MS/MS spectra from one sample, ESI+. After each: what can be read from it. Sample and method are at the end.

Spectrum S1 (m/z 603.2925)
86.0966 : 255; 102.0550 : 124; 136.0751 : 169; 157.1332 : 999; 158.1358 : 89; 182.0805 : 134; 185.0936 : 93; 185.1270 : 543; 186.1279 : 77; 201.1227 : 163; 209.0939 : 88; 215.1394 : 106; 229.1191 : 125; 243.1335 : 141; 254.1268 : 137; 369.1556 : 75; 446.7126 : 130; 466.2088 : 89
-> By mass alone: 102.0550 C4H8NO2+, 86.0966 C5H12N+. Commonly read as 86.0966 (leucine or isoleucine immonium), though other structures fit. Elutes at 3.4 min.

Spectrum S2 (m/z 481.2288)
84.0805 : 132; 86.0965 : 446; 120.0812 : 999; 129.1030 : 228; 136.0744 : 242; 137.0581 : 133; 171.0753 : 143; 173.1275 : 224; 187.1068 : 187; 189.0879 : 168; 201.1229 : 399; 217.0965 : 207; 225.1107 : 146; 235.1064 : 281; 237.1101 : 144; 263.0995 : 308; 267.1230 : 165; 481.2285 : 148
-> By mass alone: 129.1030 C6H13N2O+, 120.0812 C8H10N+, 86.0965 C5H12N+, 84.0805 C5H10N+. Commonly read as 120.0812 (phenylalanine immonium), 86.0965 (leucine or isoleucine immonium), though other structures fit. Elutes at 3.4 min.

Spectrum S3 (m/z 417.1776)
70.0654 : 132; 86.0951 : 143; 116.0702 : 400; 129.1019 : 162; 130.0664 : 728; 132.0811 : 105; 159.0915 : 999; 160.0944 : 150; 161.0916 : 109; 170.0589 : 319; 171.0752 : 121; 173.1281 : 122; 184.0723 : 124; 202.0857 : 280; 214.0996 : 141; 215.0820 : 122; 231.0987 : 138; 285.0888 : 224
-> Ion formula probably C20H25N4O6+. Confidence 0.59. Elutes at 3.1 min.
Fragment ions: m/z 70.0654 C4H8N+; m/z 116.0702 C5H10NO2+; m/z 129.1019 C6H13N2O+; m/z 132.0811 C9H10N+; m/z 159.0915 C10H11N2+; m/z 161.0916 C6H13N2O3+; m/z 171.0752 C7H11N2O3+; m/z 173.1281 C8H17N2O2+; m/z 184.0723 C7H10N3O3+; m/z 202.0857 C12H12NO2+; m/z 214.0996 C14H14O2+•; m/z 215.0820 C12H11N2O2+; m/z 231.0987 C9H15N2O5+ loss of C11H10N2O
Ranked candidates for C20H24N4O6 [M+H]+: 0.34 NC(Cc1c[nH]c2ccccc12)C(=O)NC(CC(=O)O)C(=O)N1CCCC1C(=O)O; 0.07 NC(CC(=O)O)C(=O)NC(Cc1c[nH]c2ccccc12)C(=O)N1CCCC1C(=O)O; 0.59 something else

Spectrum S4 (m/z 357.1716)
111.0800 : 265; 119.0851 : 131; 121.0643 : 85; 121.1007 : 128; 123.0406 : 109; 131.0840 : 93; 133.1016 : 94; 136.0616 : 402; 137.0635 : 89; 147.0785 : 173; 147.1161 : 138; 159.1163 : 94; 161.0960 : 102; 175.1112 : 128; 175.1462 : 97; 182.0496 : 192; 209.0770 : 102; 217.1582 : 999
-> By mass alone: 159.1163 C12H15+, 147.1161 C11H15+, 133.1016 C10H13+, 121.1007 C9H13+, 119.0851 C9H11+. Elutes at 4.3 min.

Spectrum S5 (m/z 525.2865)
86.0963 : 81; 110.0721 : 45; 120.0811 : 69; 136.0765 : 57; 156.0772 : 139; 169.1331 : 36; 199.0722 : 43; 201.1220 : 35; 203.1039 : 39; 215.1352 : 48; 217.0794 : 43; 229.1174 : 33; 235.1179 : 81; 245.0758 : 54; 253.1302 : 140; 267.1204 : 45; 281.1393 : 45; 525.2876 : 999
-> By mass alone: 136.0765 C8H10NO+, 120.0811 C8H10N+, 86.0963 C5H12N+. Commonly read as 136.0765 (tyrosine immonium), 120.0811 (phenylalanine immonium), 86.0963 (leucine or isoleucine immonium), though other structures fit. Elutes at 3.7 min.

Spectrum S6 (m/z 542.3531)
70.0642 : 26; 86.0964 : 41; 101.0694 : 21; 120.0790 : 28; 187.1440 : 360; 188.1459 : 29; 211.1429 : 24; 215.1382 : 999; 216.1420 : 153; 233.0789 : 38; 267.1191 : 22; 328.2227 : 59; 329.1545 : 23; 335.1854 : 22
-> Ion C26H48N5O7+, likely [M+H]+ of C26H47N5O7; structure open. Confidence 0.82. Elutes at 4.2 min.
Fragment ions: m/z 86.0964 C5H12N+; m/z 187.1440 C9H19N2O2+; m/z 215.1382 C10H19N2O3+; m/z 328.2227 C16H30N3O4+

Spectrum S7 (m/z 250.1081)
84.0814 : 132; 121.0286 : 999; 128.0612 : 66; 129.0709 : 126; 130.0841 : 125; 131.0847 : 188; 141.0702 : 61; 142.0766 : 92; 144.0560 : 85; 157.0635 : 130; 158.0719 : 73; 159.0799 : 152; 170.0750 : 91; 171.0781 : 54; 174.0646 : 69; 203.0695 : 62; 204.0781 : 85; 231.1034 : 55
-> Ion formula probably C13H16NO4+. Confidence 0.54. Elutes at 3.8 min.
Fragment ions: m/z 84.0814 C5H10N+ loss of C8H6O4; m/z 121.0286 C7H5O2+ loss of C6H11NO2; m/z 129.0709 C10H9+ loss of C3H7NO4; m/z 131.0847 C10H11+ loss of C3H5NO4; m/z 141.0702 C11H9+ loss of C2H7NO4; m/z 157.0635 C11H9O+ loss of C2H7NO3; m/z 159.0799 C11H11O+ loss of C2H5NO3; m/z 203.0695 C12H11O3+ loss of CH5NO

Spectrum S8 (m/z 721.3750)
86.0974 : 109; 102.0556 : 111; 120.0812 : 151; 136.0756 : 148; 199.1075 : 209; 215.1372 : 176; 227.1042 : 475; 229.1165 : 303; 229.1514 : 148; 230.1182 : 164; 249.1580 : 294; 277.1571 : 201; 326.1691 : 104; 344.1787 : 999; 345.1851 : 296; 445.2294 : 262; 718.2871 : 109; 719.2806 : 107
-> By mass alone: 120.0812 C8H10N+, 102.0556 C4H8NO2+, 86.0974 C5H12N+. Commonly read as 120.0812 (phenylalanine immonium), though other structures fit. Elutes at 3.8 min.

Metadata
Sample origin: Homo sapiens
Mass spectrometer: maXis
Extract: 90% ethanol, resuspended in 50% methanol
Material: feces (swab extract)
Method: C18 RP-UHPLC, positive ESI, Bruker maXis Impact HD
Dataset: feeding study
Keywords: human, fecal, swab wash test
MassIVE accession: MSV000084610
